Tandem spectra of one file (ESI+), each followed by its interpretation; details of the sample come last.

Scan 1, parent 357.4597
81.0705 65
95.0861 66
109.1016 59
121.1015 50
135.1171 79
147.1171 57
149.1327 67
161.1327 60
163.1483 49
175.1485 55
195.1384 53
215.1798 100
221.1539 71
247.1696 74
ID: Small ions: 149.1327 C11H17+, 147.1171 C11H15+, 135.1171 C10H15+, 121.1015 C9H13+, 109.1016 C8H13+, 95.0861 C7H11+, 81.0705 C6H9+. tR 978 s.

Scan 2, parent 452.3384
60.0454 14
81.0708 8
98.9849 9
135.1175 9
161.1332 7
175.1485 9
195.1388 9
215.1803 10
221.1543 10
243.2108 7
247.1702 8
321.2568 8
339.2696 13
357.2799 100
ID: [M+NH4]+ of C26H42O5; a weak lead is CC(=O)OC1CCC2(C)C(CCC3C2CC(O)C2(C)C(C(C)CCC(=O)O)CCC32)C1 or something close to it. (p = 0.51). tR 978 s.
Ranked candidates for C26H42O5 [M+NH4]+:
CC(=O)OC1CC2CC(O)CCC2(C)C2CCC3(C)C(C(C)CCC(=O)O)CCC3C12: 0.11
CC(=O)OC1CCC2(C)C(CCC3C2CC(O)C2(C)C(C(C)CCC(=O)O)CCC32)C1: 0.10
CC(=O)OC1CCC2(C)C(C1)CC(O)C1C2CCC2(C)C(C(C)CCC(=O)O)CCC12: 0.09
CC(=O)OC1CC2C(CCC3CC(O)CCC32C)C2CCC(C(C)CCC(=O)O)C12C: 0.05
not listed: 0.65
Fragment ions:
m/z 81.0708 C6H9+
m/z 135.1175 C10H15+
m/z 161.1332 C12H17+
m/z 175.1485 C13H19+
m/z 195.1388 C12H19O2+
m/z 215.1803 C16H23+
m/z 221.1543 C14H21O2+
m/z 243.2108 C18H27+
m/z 247.1702 C16H23O2+
m/z 339.2696 C24H35O+
m/z 357.2799 C24H37O2+ (loss of C2H9NO3)

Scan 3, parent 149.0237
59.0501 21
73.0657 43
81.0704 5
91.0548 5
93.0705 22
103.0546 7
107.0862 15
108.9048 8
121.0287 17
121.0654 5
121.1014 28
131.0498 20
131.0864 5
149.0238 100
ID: Tentative composition C8H5O3+. The call may need more than this one scan. tR 979 s.

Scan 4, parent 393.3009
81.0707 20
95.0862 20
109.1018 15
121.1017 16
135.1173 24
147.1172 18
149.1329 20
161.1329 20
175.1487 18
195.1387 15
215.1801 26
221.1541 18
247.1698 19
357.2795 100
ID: Likely Deoxycholic acid, CC(CCC(=O)O)C1CCC2C3CCC4CC(O)CCC4(C)C3CC(O)C12C or a close isomer (C24H40O4, [M+H]+). (p = 0.70). tR 978 s.
Ranked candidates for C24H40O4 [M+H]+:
Deoxycholic acid, CC(CCC(=O)O)C1CCC2C3CCC4CC(O)CCC4(C)C3CC(O)C12C: 0.38
Hyodeoxycholic acid, CC(CCC(=O)O)C1CCC2C3CC(O)C4CC(O)CCC4(C)C3CCC12C: 0.11
ChenoDeoxyCholic acid, CC(CCC(=O)O)C1CCC2C3C(O)CC4CC(O)CCC4(C)C3CCC12C: 0.11
CC(CCC(=O)O)C1CCC2C3CCC4CC(O)CCC4(C)C3C(O)CC12C: 0.04
not listed: 0.36
Fragment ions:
m/z 81.0707 C6H9+
m/z 95.0862 C7H11+
m/z 109.1018 C8H13+
m/z 121.1017 C9H13+
m/z 135.1173 C10H15+
m/z 147.1172 C11H15+
m/z 149.1329 C11H17+
m/z 161.1329 C12H17+
m/z 175.1487 C13H19+
m/z 195.1387 C12H19O2+
m/z 215.1801 C16H23+
m/z 221.1541 C14H21O2+
m/z 247.1698 C16H23O2+
m/z 357.2795 C24H37O2+ (loss of 2 H2O)

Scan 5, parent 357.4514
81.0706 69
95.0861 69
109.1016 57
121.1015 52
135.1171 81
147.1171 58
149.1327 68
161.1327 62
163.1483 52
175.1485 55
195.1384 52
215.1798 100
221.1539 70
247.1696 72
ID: Small ions: 149.1327 C11H17+, 147.1171 C11H15+, 135.1171 C10H15+, 121.1015 C9H13+, 109.1016 C8H13+, 95.0861 C7H11+, 81.0706 C6H9+. tR 980 s.

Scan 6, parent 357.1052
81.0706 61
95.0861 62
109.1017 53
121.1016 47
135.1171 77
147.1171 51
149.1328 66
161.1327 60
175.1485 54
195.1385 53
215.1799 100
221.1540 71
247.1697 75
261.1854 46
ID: Small ions: 149.1328 C11H17+, 147.1171 C11H15+, 135.1171 C10H15+, 121.1016 C9H13+, 109.1017 C8H13+, 95.0861 C7H11+, 81.0706 C6H9+. tR 978 s.

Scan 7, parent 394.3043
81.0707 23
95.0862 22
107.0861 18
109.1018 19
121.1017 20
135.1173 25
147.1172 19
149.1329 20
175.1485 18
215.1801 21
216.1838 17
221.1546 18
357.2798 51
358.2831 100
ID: The ion is C24H41O4+. What was isolated is the M+1 isotope of that ion. (p = 0.97). tR 977 s.

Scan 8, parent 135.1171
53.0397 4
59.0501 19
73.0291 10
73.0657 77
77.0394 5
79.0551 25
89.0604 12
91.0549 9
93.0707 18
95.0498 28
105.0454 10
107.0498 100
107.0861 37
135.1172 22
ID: The ion is C10H15+. Some main peaks are unassigned, so the spectrum may be mixed. tR 980 s.

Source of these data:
Sample origin: Mus musculus
Acquired on: Q-Exactive
Study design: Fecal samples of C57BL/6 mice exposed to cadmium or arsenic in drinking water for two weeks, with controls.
Time: 2 weeks exposure
Material: feces
Medium: drinking water
Method: nanoLC Q-Exactive positive DDA
Strain: C57BL/6
Project: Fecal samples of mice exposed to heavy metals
